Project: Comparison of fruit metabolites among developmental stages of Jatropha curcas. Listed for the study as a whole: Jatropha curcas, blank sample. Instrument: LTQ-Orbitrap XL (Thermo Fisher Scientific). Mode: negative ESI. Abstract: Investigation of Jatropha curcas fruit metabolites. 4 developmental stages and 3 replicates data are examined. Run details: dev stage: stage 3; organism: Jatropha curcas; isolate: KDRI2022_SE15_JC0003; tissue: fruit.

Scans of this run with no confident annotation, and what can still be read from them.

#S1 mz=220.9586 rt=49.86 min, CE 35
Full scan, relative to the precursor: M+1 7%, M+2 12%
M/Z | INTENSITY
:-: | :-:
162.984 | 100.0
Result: Tentative composition C8H5Cl2O3-. The selected precursor is its M+2 isotope peak.

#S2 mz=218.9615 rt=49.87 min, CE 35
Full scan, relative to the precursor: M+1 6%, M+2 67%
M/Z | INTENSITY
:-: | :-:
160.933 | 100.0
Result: Tentative composition C8H5Cl2O3-. Some main peaks are unassigned, so the spectrum may be mixed.

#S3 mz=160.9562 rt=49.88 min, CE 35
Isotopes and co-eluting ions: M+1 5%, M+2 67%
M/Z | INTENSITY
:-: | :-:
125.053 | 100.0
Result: Composition C6H3Cl2O-; not identified further. May be an in-source fragment. Some main peaks are unassigned, so the spectrum may be mixed.

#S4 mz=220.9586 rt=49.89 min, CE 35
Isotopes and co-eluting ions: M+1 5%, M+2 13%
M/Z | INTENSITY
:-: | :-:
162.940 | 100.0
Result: Tentative composition C8H5Cl2O3-. The selected precursor is its M+2 isotope peak.

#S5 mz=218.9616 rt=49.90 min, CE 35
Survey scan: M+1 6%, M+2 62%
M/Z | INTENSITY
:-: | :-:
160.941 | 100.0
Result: Composition C8H5Cl2O3-; not identified further. A better scan would help confirm this. Some main peaks are unassigned, so the spectrum may be mixed.

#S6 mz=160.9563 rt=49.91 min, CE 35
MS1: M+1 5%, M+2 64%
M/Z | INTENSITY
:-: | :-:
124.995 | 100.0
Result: Composition C6H3Cl2O-; not identified further. May be an in-source fragment. Some main peaks are unassigned, so the spectrum may be mixed.

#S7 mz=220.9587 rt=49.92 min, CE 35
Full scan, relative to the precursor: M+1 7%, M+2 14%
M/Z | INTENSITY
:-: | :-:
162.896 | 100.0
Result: Tentative composition C8H5Cl2O3-. The selected precursor is its M+2 isotope peak.

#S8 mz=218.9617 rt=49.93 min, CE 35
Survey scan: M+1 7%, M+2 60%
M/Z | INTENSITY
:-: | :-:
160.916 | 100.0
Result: Composition C8H5Cl2O3-; not identified further. A better scan would help confirm this. Some main peaks are unassigned, so the spectrum may be mixed.

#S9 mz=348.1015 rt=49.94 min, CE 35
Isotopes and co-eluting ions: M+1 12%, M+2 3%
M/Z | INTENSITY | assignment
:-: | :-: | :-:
207.114 | 100.0 | C11H15N2O2-
304.025 | 81.0 | 
Result: Tentatively Ampicillin, CC1(C)SC2C(NC(=O)C(N)c3ccccc3)C(=O)N2C1C(=O)O or a related isomer (C16H19N3O4S, [M-H]-). A better scan would help confirm this.
Possible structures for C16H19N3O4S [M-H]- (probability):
- Ampicillin, CC1(C)SC2C(NC(=O)C(N)c3ccccc3)C(=O)N2C1C(=O)O (56%)
- CC1(C)SC2CN(NC(=O)Cc3ccccc3)C(=O)N2C1C(=O)O (6%)
- Penicillin T, CC1(C)SC2C(NC(=O)Cc3ccc(N)cc3)C(=O)N2C1C(=O)O (6%)
- cephradine, CC1=C(C(=O)O)N2C(=O)C(NC(=O)C(N)C3=CCC=CC3)C2SC1 (4%)
- none of these (28%)

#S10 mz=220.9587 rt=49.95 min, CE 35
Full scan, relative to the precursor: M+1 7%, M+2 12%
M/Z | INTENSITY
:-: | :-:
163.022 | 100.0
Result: Composition C8H5Cl2O3-; not identified further. The selected precursor is its M+2 isotope peak.

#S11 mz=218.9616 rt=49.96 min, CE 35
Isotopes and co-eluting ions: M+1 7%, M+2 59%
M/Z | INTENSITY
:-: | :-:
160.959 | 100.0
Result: Composition C8H5Cl2O3-; not identified further. A better scan would help confirm this. Some main peaks are unassigned, so the spectrum may be mixed.

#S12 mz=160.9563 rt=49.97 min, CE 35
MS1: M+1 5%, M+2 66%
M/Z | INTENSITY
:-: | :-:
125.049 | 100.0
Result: Composition C6H3Cl2O-; not identified further. May be an in-source fragment. Some main peaks are unassigned, so the spectrum may be mixed.

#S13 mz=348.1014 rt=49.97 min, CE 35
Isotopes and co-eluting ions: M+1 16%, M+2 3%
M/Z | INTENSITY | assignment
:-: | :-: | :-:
207.103 | 100.0 | C12H15O3-
304.129 | 92.6 | C15H18N3O4-
Result: Tentatively Ampicillin, CC1(C)SC2C(NC(=O)C(N)c3ccccc3)C(=O)N2C1C(=O)O or a related isomer (C16H19N3O4S, [M-H]-). A better scan would help confirm this.
Possible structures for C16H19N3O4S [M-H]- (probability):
- Ampicillin, CC1(C)SC2C(NC(=O)C(N)c3ccccc3)C(=O)N2C1C(=O)O (56%)
- CC1(C)SC2CN(NC(=O)Cc3ccccc3)C(=O)N2C1C(=O)O (6%)
- Penicillin T, CC1(C)SC2C(NC(=O)Cc3ccc(N)cc3)C(=O)N2C1C(=O)O (6%)
- cephradine, CC1=C(C(=O)O)N2C(=O)C(NC(=O)C(N)C3=CCC=CC3)C2SC1 (4%)
- none of these (28%)

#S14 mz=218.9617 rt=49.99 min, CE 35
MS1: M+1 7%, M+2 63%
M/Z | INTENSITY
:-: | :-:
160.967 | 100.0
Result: Composition C8H5Cl2O3-; not identified further. A better scan would help confirm this. Some main peaks are unassigned, so the spectrum may be mixed.

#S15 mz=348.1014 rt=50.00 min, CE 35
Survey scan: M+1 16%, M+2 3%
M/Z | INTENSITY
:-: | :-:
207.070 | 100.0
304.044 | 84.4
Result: Tentative composition C16H18N3O4S-. A better scan would help confirm this.

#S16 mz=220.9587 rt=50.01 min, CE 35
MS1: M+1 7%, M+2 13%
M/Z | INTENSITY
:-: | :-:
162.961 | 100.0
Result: Composition C8H5Cl2O3-; not identified further. The selected precursor is its M+2 isotope peak.

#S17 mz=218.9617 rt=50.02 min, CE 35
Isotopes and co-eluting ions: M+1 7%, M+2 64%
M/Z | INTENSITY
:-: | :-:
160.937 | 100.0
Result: Composition C8H5Cl2O3-; not identified further. A better scan would help confirm this. Some main peaks are unassigned, so the spectrum may be mixed.

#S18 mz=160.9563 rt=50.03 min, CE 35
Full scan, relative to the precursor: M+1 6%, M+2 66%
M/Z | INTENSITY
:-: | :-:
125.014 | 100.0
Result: Tentative composition C6H3Cl2O-. May be an in-source fragment. Some main peaks are unassigned, so the spectrum may be mixed.

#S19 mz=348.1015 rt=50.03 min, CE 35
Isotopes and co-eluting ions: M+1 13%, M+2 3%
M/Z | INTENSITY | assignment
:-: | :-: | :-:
207.050 | 100.0 | C11H11O2S-
304.120 | 81.7 | 
Result: Tentatively Ampicillin, CC1(C)SC2C(NC(=O)C(N)c3ccccc3)C(=O)N2C1C(=O)O or a related isomer (C16H19N3O4S, [M-H]-). A better scan would help confirm this.
Possible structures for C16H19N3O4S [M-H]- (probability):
- Ampicillin, CC1(C)SC2C(NC(=O)C(N)c3ccccc3)C(=O)N2C1C(=O)O (56%)
- CC1(C)SC2CN(NC(=O)Cc3ccccc3)C(=O)N2C1C(=O)O (6%)
- Penicillin T, CC1(C)SC2C(NC(=O)Cc3ccc(N)cc3)C(=O)N2C1C(=O)O (6%)
- cephradine, CC1=C(C(=O)O)N2C(=O)C(NC(=O)C(N)C3=CCC=CC3)C2SC1 (4%)
- none of these (28%)

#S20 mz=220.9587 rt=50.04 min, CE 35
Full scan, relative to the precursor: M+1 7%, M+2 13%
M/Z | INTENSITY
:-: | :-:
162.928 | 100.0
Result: Composition C8H5Cl2O3-; not identified further. The selected precursor is its M+2 isotope peak.

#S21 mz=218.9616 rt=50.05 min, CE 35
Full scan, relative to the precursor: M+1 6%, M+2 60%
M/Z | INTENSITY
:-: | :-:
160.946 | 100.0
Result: Tentative composition C8H5Cl2O3-. A better scan would help confirm this. Some main peaks are unassigned, so the spectrum may be mixed.

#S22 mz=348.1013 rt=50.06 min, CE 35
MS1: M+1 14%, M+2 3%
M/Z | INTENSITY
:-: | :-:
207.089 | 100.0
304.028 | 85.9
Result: Tentatively Ampicillin, CC1(C)SC2C(NC(=O)C(N)c3ccccc3)C(=O)N2C1C(=O)O or a related isomer (C16H19N3O4S, [M-H]-). A better scan would help confirm this.
Possible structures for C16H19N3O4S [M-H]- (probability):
- Ampicillin, CC1(C)SC2C(NC(=O)C(N)c3ccccc3)C(=O)N2C1C(=O)O (56%)
- CC1(C)SC2CN(NC(=O)Cc3ccccc3)C(=O)N2C1C(=O)O (6%)
- Penicillin T, CC1(C)SC2C(NC(=O)Cc3ccc(N)cc3)C(=O)N2C1C(=O)O (6%)
- cephradine, CC1=C(C(=O)O)N2C(=O)C(NC(=O)C(N)C3=CCC=CC3)C2SC1 (4%)
- none of these (28%)

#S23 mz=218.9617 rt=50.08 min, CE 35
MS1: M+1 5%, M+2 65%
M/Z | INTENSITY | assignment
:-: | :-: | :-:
160.958 | 100.0 | C6H3Cl2O-
Result: Tentatively 2,4-Dichlorophenoxyacetic acid, O=C(O)COc1ccc(Cl)cc1Cl or a related isomer (C8H6Cl2O3, [M-H]-). Likely class: Benzene and substituted derivatives.
Possible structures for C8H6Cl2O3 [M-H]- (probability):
- 2,4-Dichlorophenoxyacetic acid, O=C(O)COc1ccc(Cl)cc1Cl (31%)
- none of these (69%)

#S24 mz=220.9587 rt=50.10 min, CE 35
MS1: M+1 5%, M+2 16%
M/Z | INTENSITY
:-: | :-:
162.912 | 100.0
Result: Composition C8H5Cl2O3-; not identified further. The selected precursor is its M+2 isotope peak.

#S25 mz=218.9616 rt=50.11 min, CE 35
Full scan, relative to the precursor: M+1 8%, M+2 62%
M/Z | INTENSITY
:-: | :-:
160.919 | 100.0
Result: Composition C8H5Cl2O3-; not identified further. A better scan would help confirm this. Some main peaks are unassigned, so the spectrum may be mixed.
